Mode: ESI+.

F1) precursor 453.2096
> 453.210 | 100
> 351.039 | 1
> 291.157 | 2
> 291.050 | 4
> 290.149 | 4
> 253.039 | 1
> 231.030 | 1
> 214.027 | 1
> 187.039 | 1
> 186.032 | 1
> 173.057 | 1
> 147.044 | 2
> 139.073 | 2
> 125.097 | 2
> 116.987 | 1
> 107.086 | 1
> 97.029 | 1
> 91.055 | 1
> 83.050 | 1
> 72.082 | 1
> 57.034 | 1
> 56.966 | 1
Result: Best ion formula, uncertain: C21H34NaO9+. (p = 0.79). Collision energy 27.5.
Assigned peaks: 57.034 C3H5O+; 83.050 C5H7O+; 91.055 C7H7+; 97.029 C5H5O2+; 107.086 C8H11+; 125.097 C8H13O+; 139.073 C6H12NaO2+; 147.044 C9H7O2+; 173.057 C9H10NaO2+; 186.032 C11H6O3+•; 187.039 C11H7O3+; 231.030 C12H7O5+; 290.149 C15H23NaO4+•; 291.157 C15H24NaO4+; 453.210 C21H34NaO9+ precursor

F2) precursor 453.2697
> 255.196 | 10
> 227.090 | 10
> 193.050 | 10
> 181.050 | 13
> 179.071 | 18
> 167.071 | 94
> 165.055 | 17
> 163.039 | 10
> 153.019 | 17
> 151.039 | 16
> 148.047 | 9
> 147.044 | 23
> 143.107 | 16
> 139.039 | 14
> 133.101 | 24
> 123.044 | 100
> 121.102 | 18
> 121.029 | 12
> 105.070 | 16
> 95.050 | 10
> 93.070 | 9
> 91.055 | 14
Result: Fragments with one fitting formula: 167.071 C9H11O3+, 143.107 C8H15O2+, 139.039 C7H7O3+, 133.101 C10H13+, 123.044 C7H7O2+, 121.102 C9H13+, 105.070 C8H9+, 95.050 C6H7O+, 93.070 C7H9+, 91.055 C7H7+. Collision energy 27.5.

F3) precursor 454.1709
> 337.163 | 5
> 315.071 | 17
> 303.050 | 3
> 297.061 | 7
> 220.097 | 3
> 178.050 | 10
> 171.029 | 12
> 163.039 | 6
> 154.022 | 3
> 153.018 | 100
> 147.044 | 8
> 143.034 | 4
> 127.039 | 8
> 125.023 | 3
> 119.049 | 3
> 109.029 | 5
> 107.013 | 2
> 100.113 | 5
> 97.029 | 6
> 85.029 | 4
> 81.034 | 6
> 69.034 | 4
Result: Tentatively Phenethyl 6-galloylglucoside, O=C(OCC1OC(OCCc2ccccc2)C(O)C(O)C1O)c1cc(O)c(O)c(O)c1 or a related isomer (C21H24O10, [M+NH4]+). (p = 0.52). Collision energy 27.5.
Assigned peaks: 69.034 C4H5O+; 81.034 C5H5O+; 85.029 C4H5O2+; 97.029 C5H5O2+; 109.029 C6H5O2+; 127.039 C6H7O3+; 143.034 C6H7O4+; 147.044 C9H7O2+; 153.018 C7H5O4+; 163.039 C9H7O3+; 171.029 C7H7O5+; 178.050 C9H8NO3+; 297.061 C13H13O8+; 315.071 C13H15O9+
Structure candidates for C21H24O10 [M+NH4]+, most likely first: Phenethyl 6-galloylglucoside, O=C(OCC1OC(OCCc2ccccc2)C(O)C(O)C1O)c1cc(O)c(O)c(O)c1 (0.52); something else (0.48)

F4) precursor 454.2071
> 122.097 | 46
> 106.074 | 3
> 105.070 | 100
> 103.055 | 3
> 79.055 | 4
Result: Fragments with one fitting formula: 122.097 C8H12N+, 105.070 C8H9+. Collision energy 27.5.

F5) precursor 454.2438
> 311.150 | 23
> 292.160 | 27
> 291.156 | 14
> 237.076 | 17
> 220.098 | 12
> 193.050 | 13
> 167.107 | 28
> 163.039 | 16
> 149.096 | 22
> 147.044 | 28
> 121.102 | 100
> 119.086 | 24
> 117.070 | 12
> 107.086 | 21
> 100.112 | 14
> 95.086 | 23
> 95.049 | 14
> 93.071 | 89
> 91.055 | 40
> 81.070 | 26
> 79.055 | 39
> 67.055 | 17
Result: Best ion formula, uncertain: C23H36NO8+. (p = 0.83). Collision energy 27.5.
Assigned peaks: 67.055 C5H7+; 79.055 C6H7+; 81.070 C6H9+; 91.055 C7H7+; 93.071 C7H9+; 95.049 C6H7O+; 95.086 C7H11+; 100.112 C6H14N+; 107.086 C8H11+; 117.070 C9H9+; 119.086 C9H11+; 121.102 C9H13+; 147.044 C9H7O2+; 149.096 C10H13O+; 163.039 C9H7O3+; 167.107 C10H15O2+; 193.050 C10H9O4+; 237.076 C12H13O5+; 311.150 C16H23O6+

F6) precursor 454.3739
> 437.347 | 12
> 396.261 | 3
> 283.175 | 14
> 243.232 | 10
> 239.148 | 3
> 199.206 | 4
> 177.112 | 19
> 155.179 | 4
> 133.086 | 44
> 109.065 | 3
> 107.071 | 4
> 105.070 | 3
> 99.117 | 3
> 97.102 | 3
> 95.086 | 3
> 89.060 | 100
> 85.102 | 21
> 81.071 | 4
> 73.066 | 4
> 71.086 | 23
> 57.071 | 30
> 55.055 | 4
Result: Tentatively CCCCCCCCCCCOCCOCCOCCOCCOCCOCCO or a related isomer (C23H48O7, [M+NH4]+). (p = 0.63). Collision energy 27.5.
Assigned peaks: 57.071 C4H9+; 71.086 C5H11+; 73.066 C4H9O+; 85.102 C6H13+; 89.060 C4H9O2+; 107.071 C4H11O3+; 133.086 C6H13O3+; 155.179 C11H23+; 177.112 C8H17O4+; 199.206 C13H27O+; 243.232 C15H31O2+; 283.175 C12H27O7+; 437.347 C23H49O7+ loss of NH3
Structure candidates for C23H48O7 [M+NH4]+, most likely first: CCCCCCCCCCCOCCOCCOCCOCCOCCOCCO (0.63); something else (0.37)

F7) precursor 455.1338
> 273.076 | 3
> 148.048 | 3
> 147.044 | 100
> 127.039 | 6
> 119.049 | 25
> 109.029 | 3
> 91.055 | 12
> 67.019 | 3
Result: Best ion formula, uncertain: C24H23O9+. (p = 0.79). Collision energy 27.5.
Assigned peaks: 91.055 C7H7+; 119.049 C8H7O+; 127.039 C6H7O3+; 147.044 C9H7O2+

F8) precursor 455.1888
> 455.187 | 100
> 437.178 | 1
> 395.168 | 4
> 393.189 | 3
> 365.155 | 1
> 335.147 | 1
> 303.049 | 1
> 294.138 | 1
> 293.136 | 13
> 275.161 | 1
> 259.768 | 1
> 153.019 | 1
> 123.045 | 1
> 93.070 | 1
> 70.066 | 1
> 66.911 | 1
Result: Best ion formula, uncertain: C20H32NaO10+. (p = 0.90). Collision energy 27.5.
Assigned peaks: 93.070 C7H9+; 123.045 C7H7O2+; 153.019 C7H5O4+; 293.136 C14H22NaO5+; 393.189 C19H30NaO7+ loss of CH2O3; 395.168 C18H28NaO8+ loss of C2H4O2; 437.178 C20H30NaO9+ loss of H2O; 455.187 C20H32NaO10+ precursor

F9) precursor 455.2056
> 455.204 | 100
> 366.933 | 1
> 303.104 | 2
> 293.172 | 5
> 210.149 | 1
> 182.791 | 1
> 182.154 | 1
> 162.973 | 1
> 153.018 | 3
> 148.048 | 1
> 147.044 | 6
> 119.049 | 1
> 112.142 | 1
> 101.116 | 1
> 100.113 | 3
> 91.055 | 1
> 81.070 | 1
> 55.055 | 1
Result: Fragments with one fitting formula: 100.113 C6H14N+, 91.055 C7H7+, 81.070 C6H9+. Possible markers: 91.055 (benzyl or tropylium). Collision energy 27.5.

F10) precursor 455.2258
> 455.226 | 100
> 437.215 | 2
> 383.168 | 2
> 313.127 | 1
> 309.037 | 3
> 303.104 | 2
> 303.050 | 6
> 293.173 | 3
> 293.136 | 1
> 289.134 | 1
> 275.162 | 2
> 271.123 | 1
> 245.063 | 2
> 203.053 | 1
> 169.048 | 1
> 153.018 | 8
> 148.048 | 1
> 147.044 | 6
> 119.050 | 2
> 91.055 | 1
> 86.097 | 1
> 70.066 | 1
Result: Precursor loses H2O to 437.215, C6H10O5 to 293.173, C6H12O6 to 275.162. Collision energy 27.5.

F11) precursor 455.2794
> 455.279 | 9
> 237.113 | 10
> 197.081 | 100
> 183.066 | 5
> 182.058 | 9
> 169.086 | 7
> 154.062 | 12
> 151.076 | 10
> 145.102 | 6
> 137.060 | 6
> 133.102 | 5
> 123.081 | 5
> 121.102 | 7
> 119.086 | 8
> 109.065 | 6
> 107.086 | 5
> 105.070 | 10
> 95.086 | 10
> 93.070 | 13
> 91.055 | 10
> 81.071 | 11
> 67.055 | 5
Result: Best ion formula, uncertain: C28H39O5+. This spectrum alone may not be enough to confirm it. (p = 0.59). Collision energy 27.5.
Assigned peaks: 67.055 C5H7+; 81.071 C6H9+; 91.055 C7H7+; 93.070 C7H9+; 95.086 C7H11+; 105.070 C8H9+; 107.086 C8H11+; 109.065 C7H9O+; 119.086 C9H11+; 121.102 C9H13+; 123.081 C8H11O+; 133.102 C10H13+; 137.060 C8H9O2+; 145.102 C11H13+; 151.076 C9H11O2+; 154.062 C8H10O3+•; 169.086 C9H13O3+; 183.066 C9H11O4+; 197.081 C10H13O4+; 237.113 C13H17O4+; 455.279 C28H39O5+ precursor

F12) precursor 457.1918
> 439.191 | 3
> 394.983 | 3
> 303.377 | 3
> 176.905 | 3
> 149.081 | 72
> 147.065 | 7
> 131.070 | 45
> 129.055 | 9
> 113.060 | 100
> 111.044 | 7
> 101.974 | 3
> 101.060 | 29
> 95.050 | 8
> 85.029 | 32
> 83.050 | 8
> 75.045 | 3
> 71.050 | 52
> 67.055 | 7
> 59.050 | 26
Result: Ion C18H33O13+, likely [M+H]+ of C18H32O13; structure open. (p = 0.74). Collision energy 27.5.
Assigned peaks: 59.050 C3H7O+; 67.055 C5H7+; 71.050 C4H7O+; 83.050 C5H7O+; 85.029 C4H5O2+; 95.050 C6H7O+; 101.060 C5H9O2+; 111.044 C6H7O2+; 113.060 C6H9O2+; 129.055 C6H9O3+; 131.070 C6H11O3+; 147.065 C6H11O4+; 149.081 C6H13O4+

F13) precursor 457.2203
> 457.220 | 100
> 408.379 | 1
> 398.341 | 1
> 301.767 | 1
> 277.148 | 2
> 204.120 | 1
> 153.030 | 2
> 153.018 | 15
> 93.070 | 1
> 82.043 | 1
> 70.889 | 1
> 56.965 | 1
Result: Best ion formula, uncertain: C24H34NaO7+. (p = 0.70). Collision energy 27.5.
Assigned peaks: 93.070 C7H9+; 153.018 C7H5O4+; 457.220 C24H34NaO7+ precursor

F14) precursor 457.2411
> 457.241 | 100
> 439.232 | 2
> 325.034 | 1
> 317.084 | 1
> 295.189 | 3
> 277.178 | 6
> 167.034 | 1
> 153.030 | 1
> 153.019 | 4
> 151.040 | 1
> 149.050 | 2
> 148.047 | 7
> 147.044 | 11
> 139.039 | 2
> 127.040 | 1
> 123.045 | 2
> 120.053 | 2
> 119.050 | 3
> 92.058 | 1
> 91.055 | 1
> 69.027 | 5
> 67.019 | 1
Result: Best ion formula, uncertain: C21H38NaO9+. (p = 0.73). Collision energy 27.5.
Assigned peaks: 67.019 C4H3O+; 91.055 C7H7+; 119.050 C8H7O+; 123.045 C7H7O2+; 127.040 C6H7O3+; 139.039 C7H7O3+; 147.044 C9H7O2+; 151.040 C8H7O3+; 153.019 C7H5O4+; 167.034 C8H7O4+; 277.178 C15H26NaO3+; 295.189 C15H28NaO4+; 317.084 C11H18NaO9+; 457.241 C21H38NaO9+ precursor

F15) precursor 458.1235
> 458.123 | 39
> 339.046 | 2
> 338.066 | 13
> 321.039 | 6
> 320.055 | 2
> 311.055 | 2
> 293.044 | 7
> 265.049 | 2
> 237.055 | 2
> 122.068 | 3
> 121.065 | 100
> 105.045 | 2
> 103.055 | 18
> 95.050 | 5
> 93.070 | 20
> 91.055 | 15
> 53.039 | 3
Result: Fragments with one fitting formula: 121.065 C8H9O+, 103.055 C8H7+, 95.050 C6H7O+, 93.070 C7H9+, 91.055 C7H7+. Possible markers: 91.055 (benzyl or tropylium). Tentative formulas, best first: C18H24N3O9S+, score 0.28. Collision energy 27.5.

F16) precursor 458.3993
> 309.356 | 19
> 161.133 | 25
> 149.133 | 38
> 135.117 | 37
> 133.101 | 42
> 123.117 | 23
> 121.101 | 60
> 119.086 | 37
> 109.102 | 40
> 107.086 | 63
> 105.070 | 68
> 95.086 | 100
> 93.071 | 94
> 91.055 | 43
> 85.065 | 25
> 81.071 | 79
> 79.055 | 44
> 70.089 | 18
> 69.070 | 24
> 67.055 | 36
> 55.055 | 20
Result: Ion C30H52NO2+, likely [M+NH4]+ of C30H48O2; structure open. (p = 0.78). Collision energy 27.5.
Assigned peaks: 55.055 C4H7+; 67.055 C5H7+; 69.070 C5H9+; 79.055 C6H7+; 81.071 C6H9+; 85.065 C5H9O+; 91.055 C7H7+; 93.071 C7H9+; 95.086 C7H11+; 105.070 C8H9+; 107.086 C8H11+; 109.102 C8H13+; 119.086 C9H11+; 121.101 C9H13+; 123.117 C9H15+; 133.101 C10H13+; 135.117 C10H15+; 149.133 C11H17+; 161.133 C12H17+

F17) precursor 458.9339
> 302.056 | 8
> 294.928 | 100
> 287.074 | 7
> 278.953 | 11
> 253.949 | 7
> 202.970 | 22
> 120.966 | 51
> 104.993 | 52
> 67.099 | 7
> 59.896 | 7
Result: Reads as inorganic or metal-containing ion. (p = 0.65). Collision energy 27.5.

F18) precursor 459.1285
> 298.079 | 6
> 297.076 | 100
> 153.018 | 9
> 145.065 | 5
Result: Ion C23H23O10+, likely [M+H]+ of C23H22O10; structure open. (p = 0.88). Collision energy 27.5.
Assigned peaks: 145.065 C10H9O+; 153.018 C7H5O4+; 297.076 C17H13O5+

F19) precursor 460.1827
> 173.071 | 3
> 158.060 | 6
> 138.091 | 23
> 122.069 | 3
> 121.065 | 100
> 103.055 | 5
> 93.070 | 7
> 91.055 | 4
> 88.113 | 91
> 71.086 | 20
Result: Fragments with one fitting formula: 138.091 C8H12NO+, 121.065 C8H9O+, 93.070 C7H9+, 88.113 C5H14N+. Collision energy 27.5.

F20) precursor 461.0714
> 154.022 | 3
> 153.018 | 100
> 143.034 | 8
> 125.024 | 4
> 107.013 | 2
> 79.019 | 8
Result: Tentatively O=C(O)C1=CC(O)C(OC(=O)c2cc(O)c(O)c(O)c2)C(OC(=O)c2cc(O)c(O)c(O)c2)C1 or a related isomer (C21H18O13, [M+H-H2O]+). (p = 0.58). Collision energy 27.5.
Assigned peaks: 79.019 C5H3O+; 125.024 C6H5O3+; 143.034 C6H7O4+; 153.018 C7H5O4+

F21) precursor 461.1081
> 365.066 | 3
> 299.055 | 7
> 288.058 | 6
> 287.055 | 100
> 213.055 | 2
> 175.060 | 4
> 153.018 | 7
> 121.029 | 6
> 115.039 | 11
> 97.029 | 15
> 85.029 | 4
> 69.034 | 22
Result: Tentatively CC(=O)OC1C(CO)OC(Oc2c(-c3ccc(O)cc3)oc3cc(O)cc(O)c3c2=O)C1O or a related isomer (C22H20O11, [M+H]+). Class: Flavonoids. (p = 0.52). Collision energy 27.5.
Assigned peaks: 69.034 C4H5O+; 85.029 C4H5O2+; 97.029 C5H5O2+; 115.039 C5H7O3+; 121.029 C7H5O2+; 153.018 C7H5O4+; 175.060 C7H11O5+; 287.055 C15H11O6+; 299.055 C16H11O6+

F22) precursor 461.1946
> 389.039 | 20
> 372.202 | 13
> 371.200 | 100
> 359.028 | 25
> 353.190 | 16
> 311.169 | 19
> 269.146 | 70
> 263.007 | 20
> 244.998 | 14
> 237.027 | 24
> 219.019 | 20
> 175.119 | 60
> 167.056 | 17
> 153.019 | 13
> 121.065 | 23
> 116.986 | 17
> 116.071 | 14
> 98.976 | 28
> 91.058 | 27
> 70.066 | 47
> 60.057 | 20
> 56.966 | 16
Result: Fragments with one fitting formula: 121.065 C8H9O+, 116.071 C5H10NO2+. Collision energy 27.5.

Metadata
Species named by the depositors: Persicaria chinensis
Mass spectrometer: Q Exactive
Data set: Reference metabolome of Persicaria chinensis, several tissues, redundant spectra removed
